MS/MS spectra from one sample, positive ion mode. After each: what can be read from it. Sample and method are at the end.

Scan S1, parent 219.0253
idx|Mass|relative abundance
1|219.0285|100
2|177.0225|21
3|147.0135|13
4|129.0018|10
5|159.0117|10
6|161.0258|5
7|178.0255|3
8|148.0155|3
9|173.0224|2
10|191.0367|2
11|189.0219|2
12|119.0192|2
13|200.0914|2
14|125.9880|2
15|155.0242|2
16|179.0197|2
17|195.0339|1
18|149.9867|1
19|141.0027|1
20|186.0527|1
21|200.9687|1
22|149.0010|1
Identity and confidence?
Reads as inorganic or metal-containing ion. A better scan would help confirm this. Confidence 0.76. It comes off at 0.3 min.

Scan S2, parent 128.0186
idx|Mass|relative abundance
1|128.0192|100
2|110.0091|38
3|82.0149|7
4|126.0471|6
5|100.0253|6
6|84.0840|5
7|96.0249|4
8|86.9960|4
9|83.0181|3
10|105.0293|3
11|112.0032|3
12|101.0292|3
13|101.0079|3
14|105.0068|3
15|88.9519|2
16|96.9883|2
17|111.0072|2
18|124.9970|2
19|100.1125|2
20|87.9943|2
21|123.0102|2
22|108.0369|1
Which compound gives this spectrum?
Neutral losses: H2O to 110.0091. It comes off at 0.3 min.

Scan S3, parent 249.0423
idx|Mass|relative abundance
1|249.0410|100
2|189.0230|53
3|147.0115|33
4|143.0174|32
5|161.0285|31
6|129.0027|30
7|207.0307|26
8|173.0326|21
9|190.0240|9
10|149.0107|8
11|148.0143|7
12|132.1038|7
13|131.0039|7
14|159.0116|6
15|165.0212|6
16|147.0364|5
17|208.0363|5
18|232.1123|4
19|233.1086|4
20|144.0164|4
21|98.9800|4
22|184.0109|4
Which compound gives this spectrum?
Neutral losses: C2H2O to 207.0307, C2H4O2 to 189.0230. It comes off at 0.3 min.

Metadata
Source: Mus musculus
Mass spectrometer: maXis
Sample metadata: material: feces; strain: C57Bl/6; extract: ethanol-water (9:1); antibiotics: none; method: reverse phase C18, ESI positive, maXis Impact HD; time: 2 months; treatment: normal chow diet
Project: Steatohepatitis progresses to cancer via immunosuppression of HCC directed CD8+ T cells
